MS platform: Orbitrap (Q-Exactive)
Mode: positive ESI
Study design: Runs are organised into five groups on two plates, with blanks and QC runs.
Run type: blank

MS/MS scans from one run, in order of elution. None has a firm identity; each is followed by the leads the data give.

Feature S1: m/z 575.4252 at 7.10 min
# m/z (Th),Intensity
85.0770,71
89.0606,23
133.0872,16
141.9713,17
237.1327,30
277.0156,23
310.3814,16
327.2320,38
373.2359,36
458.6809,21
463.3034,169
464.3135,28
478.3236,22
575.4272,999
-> Low-mass fragments fit 89.0606 C4H9O2+, 85.0770 C4H9N2+. Formula candidates: C30H59N2O8+ 0.14. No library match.

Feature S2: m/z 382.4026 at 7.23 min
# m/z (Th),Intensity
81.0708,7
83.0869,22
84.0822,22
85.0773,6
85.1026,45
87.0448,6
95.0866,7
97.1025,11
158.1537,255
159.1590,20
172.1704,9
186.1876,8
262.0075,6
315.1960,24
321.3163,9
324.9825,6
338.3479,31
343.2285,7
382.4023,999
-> Formula candidates: C25H52NO+ 0.29. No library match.

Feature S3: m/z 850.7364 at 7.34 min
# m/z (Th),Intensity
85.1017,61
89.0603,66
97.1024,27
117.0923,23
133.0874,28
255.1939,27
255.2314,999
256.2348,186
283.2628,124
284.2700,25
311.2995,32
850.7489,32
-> Low-mass fragments fit 89.0603 C4H9O2+, 85.1017 C6H13+. No formula scored well. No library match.

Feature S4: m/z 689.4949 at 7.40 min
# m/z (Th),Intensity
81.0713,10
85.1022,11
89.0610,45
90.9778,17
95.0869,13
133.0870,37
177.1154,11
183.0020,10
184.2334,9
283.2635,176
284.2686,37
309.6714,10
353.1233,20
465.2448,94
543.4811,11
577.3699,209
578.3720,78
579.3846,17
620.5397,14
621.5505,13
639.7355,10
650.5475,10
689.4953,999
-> Low-mass fragments fit 133.0870 C6H13O3+, 85.1022 C6H13+. No formula scored well. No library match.

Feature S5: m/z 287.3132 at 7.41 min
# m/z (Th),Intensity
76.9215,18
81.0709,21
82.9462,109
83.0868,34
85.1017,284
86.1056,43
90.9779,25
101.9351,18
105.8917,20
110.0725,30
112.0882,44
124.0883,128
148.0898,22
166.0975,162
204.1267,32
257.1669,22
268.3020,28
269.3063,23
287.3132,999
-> Tentative composition C18H40NO+. What was isolated is the M+1 isotope of that ion.

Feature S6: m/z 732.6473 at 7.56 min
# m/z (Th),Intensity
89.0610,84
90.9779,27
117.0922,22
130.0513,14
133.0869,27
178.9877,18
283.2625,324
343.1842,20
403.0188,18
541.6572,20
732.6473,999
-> Low-mass fragments fit 133.0869 C6H13O3+. Formula candidates: C46H86NO5+ 0.20. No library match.

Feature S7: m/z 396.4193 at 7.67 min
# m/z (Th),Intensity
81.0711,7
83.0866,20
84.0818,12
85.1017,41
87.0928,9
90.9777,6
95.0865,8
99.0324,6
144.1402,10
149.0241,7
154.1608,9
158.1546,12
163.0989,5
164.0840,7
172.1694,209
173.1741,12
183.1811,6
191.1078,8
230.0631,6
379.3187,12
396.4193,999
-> Tentatively N-hexadecyldecanamide, CCCCCCCCCCCCCCCCNC(=O)CCCCCCCCC or a related isomer (C26H53NO, [M+H]+). (p = 0.52).
Possible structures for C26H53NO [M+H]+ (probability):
  N-hexadecyldecanamide, CCCCCCCCCCCCCCCCNC(=O)CCCCCCCCC: 0.21
  N,N-dimethyltetracosanamide, CCCCCCCCCCCCCCCCCCCCCCCC(=O)N(C)C: 0.05
  amylamine-C21:0, CCCCCCCCCCCCCCCCCCCCC(=O)NCCCCC: 0.03
  other: 0.71
Peaks:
  396.4193 = precursor
  172.1694 = C10H22NO+
  158.1546 = C9H20NO+
  85.1017 = C6H13+
  84.0818 = C5H10N+
  83.0866 = C6H11+
